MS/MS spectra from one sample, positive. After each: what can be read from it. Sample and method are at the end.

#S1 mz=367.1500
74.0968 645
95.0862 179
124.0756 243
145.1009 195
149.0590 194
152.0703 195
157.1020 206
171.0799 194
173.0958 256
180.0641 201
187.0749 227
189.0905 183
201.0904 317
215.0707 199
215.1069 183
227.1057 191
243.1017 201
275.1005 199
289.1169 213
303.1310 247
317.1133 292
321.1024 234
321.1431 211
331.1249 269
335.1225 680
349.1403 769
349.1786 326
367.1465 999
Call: Mass differences fit H2O to 349.1403. Tentative composition C17H23N2O7+. A better scan would help confirm this. tR 2.2 min.

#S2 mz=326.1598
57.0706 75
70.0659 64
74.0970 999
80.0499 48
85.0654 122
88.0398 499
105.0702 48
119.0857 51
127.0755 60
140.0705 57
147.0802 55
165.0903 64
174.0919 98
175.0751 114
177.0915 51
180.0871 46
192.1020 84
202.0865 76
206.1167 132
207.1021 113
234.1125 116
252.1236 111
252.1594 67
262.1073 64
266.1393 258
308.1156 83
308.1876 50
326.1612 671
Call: Mass differences fit C2H4O2 to 266.1393. Ion C16H24NO6+, likely [M+H]+ of C16H23NO6; structure open. tR 2.3 min.

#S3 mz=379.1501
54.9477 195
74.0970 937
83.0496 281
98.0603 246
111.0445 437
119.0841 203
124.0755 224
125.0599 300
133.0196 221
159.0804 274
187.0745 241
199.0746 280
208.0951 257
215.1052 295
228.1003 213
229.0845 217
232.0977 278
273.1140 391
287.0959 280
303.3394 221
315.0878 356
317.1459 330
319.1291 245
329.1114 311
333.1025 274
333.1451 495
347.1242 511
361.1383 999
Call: Mass differences fit CH4O to 347.1242, CH2O2 to 333.1451, C2H4O2 to 319.1291. Ion C18H23N2O7+, likely [M+H]+ of C18H22N2O7; structure open. tR 2.3 min.

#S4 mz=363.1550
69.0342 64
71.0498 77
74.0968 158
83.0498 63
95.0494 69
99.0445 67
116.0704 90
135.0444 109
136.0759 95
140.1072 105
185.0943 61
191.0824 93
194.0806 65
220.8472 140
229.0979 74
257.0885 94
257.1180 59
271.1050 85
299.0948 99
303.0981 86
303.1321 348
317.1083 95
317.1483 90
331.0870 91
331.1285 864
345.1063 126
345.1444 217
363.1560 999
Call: Mass differences fit H2O to 345.1444, CH4O to 331.1285. Tentative composition C18H23N2O6+. tR 2.2 min.
Candidates for C18H22N2O6 [M+H]+, with the chance of each: COC(=O)CCCN1C(=O)C2Cc3cc(OC)c(OC)cc3CN2C1=O: 20%; none of these: 80%

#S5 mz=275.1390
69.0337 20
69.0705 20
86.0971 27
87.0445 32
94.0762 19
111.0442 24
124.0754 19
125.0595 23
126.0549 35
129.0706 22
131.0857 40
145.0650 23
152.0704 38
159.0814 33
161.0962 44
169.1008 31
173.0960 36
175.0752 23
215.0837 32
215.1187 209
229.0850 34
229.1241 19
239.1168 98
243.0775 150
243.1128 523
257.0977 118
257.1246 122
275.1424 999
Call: Mass differences fit CH4O to 243.1128, C2H4O2 to 215.1187. Small ions: 173.0960 C12H13O+, 152.0704 C8H10NO2+, 131.0857 C10H11+. Ranked ion formulas (unconfirmed): C15H19N2O3+ 0.94. Top candidate: [M+H]+ of C15H18N2O3. tR 2.2 min.

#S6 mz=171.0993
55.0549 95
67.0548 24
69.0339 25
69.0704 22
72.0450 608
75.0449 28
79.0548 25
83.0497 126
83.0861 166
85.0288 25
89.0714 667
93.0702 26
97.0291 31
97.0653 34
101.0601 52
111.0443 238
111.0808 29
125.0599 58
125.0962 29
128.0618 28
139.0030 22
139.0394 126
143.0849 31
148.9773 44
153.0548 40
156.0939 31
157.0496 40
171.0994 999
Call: Small ions: 125.0599 C7H9O2+, 111.0443 C6H7O2+, 101.0601 C5H9O2+. tR 2.3 min.

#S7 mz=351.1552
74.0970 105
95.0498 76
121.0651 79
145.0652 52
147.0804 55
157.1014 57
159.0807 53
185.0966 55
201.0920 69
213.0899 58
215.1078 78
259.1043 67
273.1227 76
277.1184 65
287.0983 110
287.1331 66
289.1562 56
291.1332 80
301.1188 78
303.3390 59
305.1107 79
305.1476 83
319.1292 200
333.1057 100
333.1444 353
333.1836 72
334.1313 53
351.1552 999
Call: Mass differences fit H2O to 333.1444, CH4O to 319.1292. Ion C17H23N2O6+, likely [M+H]+ of C17H22N2O6; structure open. tR 2.3 min.

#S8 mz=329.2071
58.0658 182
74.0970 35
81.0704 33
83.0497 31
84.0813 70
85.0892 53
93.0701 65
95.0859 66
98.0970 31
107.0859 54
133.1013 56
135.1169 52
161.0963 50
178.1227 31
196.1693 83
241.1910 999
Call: Tentative composition C16H29N2O5+. Another ion of the same compound would help confirm this. tR 2.2 min.

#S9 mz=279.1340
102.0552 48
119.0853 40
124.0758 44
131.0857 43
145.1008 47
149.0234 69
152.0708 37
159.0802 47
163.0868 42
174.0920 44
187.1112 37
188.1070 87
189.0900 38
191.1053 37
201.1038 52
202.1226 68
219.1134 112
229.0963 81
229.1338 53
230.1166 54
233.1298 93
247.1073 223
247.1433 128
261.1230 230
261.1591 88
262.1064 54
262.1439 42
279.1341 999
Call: Mass differences fit H2O to 261.1230, CH4O to 247.1073, CH2O2 to 233.1298, C2H4O2 to 219.1134. Ion C14H19N2O4+, likely [M+H]+ of C14H18N2O4; structure open. tR 2.2 min.

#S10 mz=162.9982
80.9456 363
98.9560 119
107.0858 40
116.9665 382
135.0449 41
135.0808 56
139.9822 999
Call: Likely inorganic or metal-containing ion. A better scan would help confirm this. tR 2.3 min.

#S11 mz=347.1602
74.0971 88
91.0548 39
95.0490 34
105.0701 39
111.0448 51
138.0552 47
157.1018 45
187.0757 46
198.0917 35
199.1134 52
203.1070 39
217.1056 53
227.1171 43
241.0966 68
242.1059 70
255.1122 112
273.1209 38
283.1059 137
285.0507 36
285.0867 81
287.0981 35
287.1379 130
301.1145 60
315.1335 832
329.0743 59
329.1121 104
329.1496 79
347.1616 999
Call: Mass differences fit CH4O to 315.1335. Ion C18H23N2O5+, likely [M+H]+ of C18H22N2O5; structure open. tR 2.2 min.

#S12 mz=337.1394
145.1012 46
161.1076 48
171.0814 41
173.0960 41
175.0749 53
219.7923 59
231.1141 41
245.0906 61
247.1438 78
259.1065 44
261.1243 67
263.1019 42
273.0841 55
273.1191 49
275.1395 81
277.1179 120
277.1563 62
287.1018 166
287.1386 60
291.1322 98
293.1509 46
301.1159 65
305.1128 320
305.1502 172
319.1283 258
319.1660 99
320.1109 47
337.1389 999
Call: Mass differences fit H2O to 319.1283, CH4O to 305.1128, C2H4O2 to 277.1179, C6H8O6 to 161.1076. Ion C16H21N2O6+, likely [M+H]+ of C16H20N2O6; structure open. tR 2.3 min.

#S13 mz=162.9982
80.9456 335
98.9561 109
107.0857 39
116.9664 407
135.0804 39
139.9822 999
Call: Likely inorganic or metal-containing ion. A better scan would help confirm this. tR 2.2 min.

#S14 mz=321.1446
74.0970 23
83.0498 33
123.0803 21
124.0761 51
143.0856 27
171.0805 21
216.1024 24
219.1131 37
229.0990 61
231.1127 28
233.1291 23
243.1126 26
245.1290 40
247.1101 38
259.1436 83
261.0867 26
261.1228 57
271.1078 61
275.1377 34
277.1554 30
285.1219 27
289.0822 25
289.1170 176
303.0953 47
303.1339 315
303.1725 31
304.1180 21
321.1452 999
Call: Mass differences fit H2O to 303.1339, C2H4O2 to 261.1228. Ion C16H21N2O5+, likely [M+H]+ of C16H20N2O5; structure open. tR 2.2 min.

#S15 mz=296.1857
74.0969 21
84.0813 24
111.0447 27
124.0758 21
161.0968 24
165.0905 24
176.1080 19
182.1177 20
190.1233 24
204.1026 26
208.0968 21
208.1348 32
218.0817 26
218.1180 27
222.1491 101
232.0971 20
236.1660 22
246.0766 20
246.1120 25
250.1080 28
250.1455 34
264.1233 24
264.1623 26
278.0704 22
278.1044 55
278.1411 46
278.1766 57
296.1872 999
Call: Mass differences fit H2O to 278.1766, C2H4O2 to 236.1660. Composition C16H26NO4+; not identified further. A better scan would help confirm this. tR 2.2 min.

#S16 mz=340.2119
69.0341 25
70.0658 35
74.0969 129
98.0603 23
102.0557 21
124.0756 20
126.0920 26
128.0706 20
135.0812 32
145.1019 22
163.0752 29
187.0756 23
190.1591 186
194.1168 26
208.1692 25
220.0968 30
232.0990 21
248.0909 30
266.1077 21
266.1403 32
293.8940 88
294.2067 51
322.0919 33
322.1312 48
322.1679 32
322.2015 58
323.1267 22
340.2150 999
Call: Mass differences fit H2O to 322.2015, CH2O2 to 294.2067, C5H8O4 to 208.1692. Small ions: 126.0920 C7H12NO+, 98.0603 C5H8NO+, 74.0969 C4H12N+. tR 2.2 min.

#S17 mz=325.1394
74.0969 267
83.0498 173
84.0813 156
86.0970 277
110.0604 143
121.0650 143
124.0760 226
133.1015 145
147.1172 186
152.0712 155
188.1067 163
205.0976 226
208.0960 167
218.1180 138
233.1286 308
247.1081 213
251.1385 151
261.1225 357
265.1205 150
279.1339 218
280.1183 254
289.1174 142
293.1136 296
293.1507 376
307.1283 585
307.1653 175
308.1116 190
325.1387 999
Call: Mass differences fit H2O to 307.1283, CH4O to 293.1136, CH3NO to 280.1183, CH2O2 to 279.1339. Ion C15H21N2O6+, likely [M+H]+ of C15H20N2O6; structure open. tR 2.3 min.

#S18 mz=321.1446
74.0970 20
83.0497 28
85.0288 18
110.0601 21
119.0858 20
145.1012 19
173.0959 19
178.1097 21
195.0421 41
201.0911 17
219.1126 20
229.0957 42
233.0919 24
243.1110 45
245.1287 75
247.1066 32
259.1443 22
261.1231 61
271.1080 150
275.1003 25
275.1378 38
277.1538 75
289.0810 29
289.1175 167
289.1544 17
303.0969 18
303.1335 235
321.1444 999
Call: Mass differences fit H2O to 303.1335, C2H4O2 to 261.1231. Ion C16H21N2O5+, likely [M+H]+ of C16H20N2O5; structure open. tR 2.3 min.

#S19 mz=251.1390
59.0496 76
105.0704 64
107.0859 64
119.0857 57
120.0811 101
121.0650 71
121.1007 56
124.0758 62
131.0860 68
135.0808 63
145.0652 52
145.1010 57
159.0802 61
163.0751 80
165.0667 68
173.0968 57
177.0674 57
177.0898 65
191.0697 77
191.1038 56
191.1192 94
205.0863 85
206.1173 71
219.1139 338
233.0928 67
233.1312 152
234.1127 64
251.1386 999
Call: Mass differences fit NH3 to 234.1127, CH4O to 219.1139, CH3NO to 206.1173, C2H4O2 to 191.1192. Tentative composition C13H19N2O3+. tR 2.3 min.

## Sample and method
Source given for the study: environmental samples
Mass spectrometer: Q Exactive HF
Preparation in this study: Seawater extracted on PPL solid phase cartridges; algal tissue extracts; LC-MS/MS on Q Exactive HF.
Sample metadata: material: seawater dissolved organic matter; water position: Mid_water; setting: kelp forest site 1; extract: PPL solid phase extraction
Study: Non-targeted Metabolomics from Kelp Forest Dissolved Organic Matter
